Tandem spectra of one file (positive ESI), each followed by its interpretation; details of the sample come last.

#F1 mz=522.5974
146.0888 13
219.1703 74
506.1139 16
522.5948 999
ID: Tentative composition C36H76N+. It comes off at 7.7 min.

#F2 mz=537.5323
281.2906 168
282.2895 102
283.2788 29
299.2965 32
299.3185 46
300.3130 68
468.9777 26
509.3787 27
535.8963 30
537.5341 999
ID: Tentative composition C34H69N2O2+. It comes off at 7.7 min.

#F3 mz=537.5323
177.1085 86
257.0201 49
268.2666 47
281.2934 572 C18H37N2+
282.2787 736 C18H36NO+
283.2809 81
299.3029 999 C18H39N2O+
300.3092 329
301.3046 52
537.5291 478 C34H69N2O2+ precursor
ID: [M+H]+ of C34H68N2O2; a weak lead is N-[2-(hexadecanoylamino)ethyl]hexadecanamide, CCCCCCCCCCCCCCCC(=O)NCCNC(=O)CCCCCCCCCCCCCCC or something close to it. Likely class: Fatty Acyls. This scan alone may not settle the call. It comes off at 7.7 min.
Chance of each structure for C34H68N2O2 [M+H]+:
- N-[2-(hexadecanoylamino)ethyl]hexadecanamide, CCCCCCCCCCCCCCCC(=O)NCCNC(=O)CCCCCCCCCCCCCCC: 0.68
- 2-hexyl-N-[2-(2-hexyldecanoylamino)ethyl]decanamide, CCCCCCCCC(CCCCCC)C(=O)NCCNC(=O)C(CCCCCC)CCCCCCCC: 0.04
- none of these: 0.28

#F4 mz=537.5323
57.0700 86 C4H9+
61.0767 70 C2H9N2+
85.0995 84 C6H13+
248.2407 53
256.2643 151 C16H34NO+
281.2934 55 C18H37N2+
282.2796 999 C18H36NO+
283.2806 254
284.2905 72
311.2899 190
ID: Tentative composition C34H69N2O2+. It comes off at 7.7 min.
Chance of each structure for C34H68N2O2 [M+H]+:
- N-[2-(hexadecanoylamino)ethyl]hexadecanamide, CCCCCCCCCCCCCCCC(=O)NCCNC(=O)CCCCCCCCCCCCCCC: 0.30
- N-[1-(hexadecanoylamino)ethyl]hexadecanamide, CCCCCCCCCCCCCCCC(=O)NC(C)NC(=O)CCCCCCCCCCCCCCC: 0.15
- none of these: 0.55

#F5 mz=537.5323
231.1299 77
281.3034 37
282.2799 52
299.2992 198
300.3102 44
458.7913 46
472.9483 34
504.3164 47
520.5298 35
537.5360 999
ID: Ion formula C34H69N2O2+; adduct and structure open. This scan alone may not settle the call. It comes off at 7.8 min.

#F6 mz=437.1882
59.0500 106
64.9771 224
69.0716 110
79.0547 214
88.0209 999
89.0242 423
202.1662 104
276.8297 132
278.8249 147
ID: Fragments with one fitting formula: 79.0547 C6H7+, 59.0500 C3H7O+. Candidate ion formulas, none certain: C25H29N2O3S+ (score 0.18, explains 64%). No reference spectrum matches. It comes off at 7.8 min.

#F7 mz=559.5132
134.0821 39
265.1867 63 C13H26N2NaO2+
559.5187 999 C34H68N2NaO2+ precursor
ID: [M+Na]+ of C34H68N2O2; a weak lead is N-[2-(hexadecanoylamino)ethyl]hexadecanamide, CCCCCCCCCCCCCCCC(=O)NCCNC(=O)CCCCCCCCCCCCCCC or something close to it. Another ion of the same compound would help confirm this. It comes off at 7.8 min.

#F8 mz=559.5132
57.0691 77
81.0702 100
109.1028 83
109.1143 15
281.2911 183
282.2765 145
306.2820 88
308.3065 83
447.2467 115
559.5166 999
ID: Ion formula C34H68N2NaO2+; adduct and structure open. Another ion of the same compound would help confirm this. It comes off at 7.8 min.

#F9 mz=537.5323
254.2804 47
281.2945 772 C18H37N2+
282.2803 794 C18H36NO+
283.2814 173
299.3055 999 C18H39N2O+
300.3061 348
309.3275 35
310.3069 47
311.2901 140
327.1916 48
ID: [M+H]+ of C34H68N2O2; a weak lead is N-[2-(hexadecanoylamino)ethyl]hexadecanamide, CCCCCCCCCCCCCCCC(=O)NCCNC(=O)CCCCCCCCCCCCCCC or something close to it. It comes off at 7.9 min.
Chance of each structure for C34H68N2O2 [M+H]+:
- N-[2-(hexadecanoylamino)ethyl]hexadecanamide, CCCCCCCCCCCCCCCC(=O)NCCNC(=O)CCCCCCCCCCCCCCC: 0.38
- none of these: 0.62

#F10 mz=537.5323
116.1169 9
173.9585 11
281.2931 220 C18H37N2+
282.2787 158 C18H36NO+
299.3075 85 C18H39N2O+
447.2295 10
519.5217 22 C34H67N2O+ (loss of H2O)
521.1434 18
535.2422 10
537.5359 999 C34H69N2O2+ precursor
ID: Likely N-[2-(hexadecanoylamino)ethyl]hexadecanamide, CCCCCCCCCCCCCCCC(=O)NCCNC(=O)CCCCCCCCCCCCCCC or a close isomer (C34H68N2O2, [M+H]+). Likely class: Fatty Acyls. It comes off at 7.9 min.
Chance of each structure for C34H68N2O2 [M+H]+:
- N-[2-(hexadecanoylamino)ethyl]hexadecanamide, CCCCCCCCCCCCCCCC(=O)NCCNC(=O)CCCCCCCCCCCCCCC: 0.70
- 2-hexyl-N-[2-(2-hexyldecanoylamino)ethyl]decanamide, CCCCCCCCC(CCCCCC)C(=O)NCCNC(=O)C(CCCCCC)CCCCCCCC: 0.04
- none of these: 0.26

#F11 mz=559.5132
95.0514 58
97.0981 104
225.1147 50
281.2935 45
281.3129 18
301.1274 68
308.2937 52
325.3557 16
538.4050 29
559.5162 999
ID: Ion formula C34H68N2NaO2+; adduct and structure open. Another ion of the same compound would help confirm this. It comes off at 8.0 min.

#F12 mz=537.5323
57.0701 26
61.0749 56 C2H9N2+
281.2928 128 C18H37N2+
282.2786 999 C18H36NO+
283.2820 226
284.2855 61
299.3043 43 C18H39N2O+
ID: [M+H]+ of C34H68N2O2; a weak lead is N-[2-(hexadecanoylamino)ethyl]hexadecanamide, CCCCCCCCCCCCCCCC(=O)NCCNC(=O)CCCCCCCCCCCCCCC or something close to it. It comes off at 8.0 min.
Chance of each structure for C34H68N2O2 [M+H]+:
- N-[2-(hexadecanoylamino)ethyl]hexadecanamide, CCCCCCCCCCCCCCCC(=O)NCCNC(=O)CCCCCCCCCCCCCCC: 0.39
- none of these: 0.61

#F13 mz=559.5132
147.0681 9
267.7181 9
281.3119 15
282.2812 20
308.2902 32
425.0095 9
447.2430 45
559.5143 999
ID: Ion formula C34H68N2NaO2+; adduct and structure open. Another ion of the same compound would help confirm this. It comes off at 8.0 min.

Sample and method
Mass spectrometer: 6545 Quadrupole Time-of-Flight (Agilent)
Study design: Comparative GNPS molecular networking of extracts from many co-isolated fish gut-derived fungi guided discovery of scopularide lipodepsipeptides. This dataset includes extracts of Scopulariopsis sp. CMB-F115 and medium blanks.
Preparation in this study: Fungi grown on solid agar plates, extracted with EtOAc, analysed by LC-MS on an Agilent 6545 Q-TOF in positive mode.
Run type: medium control
Title: CMB-F115 Scopulariopsis Lipodepsipeptides
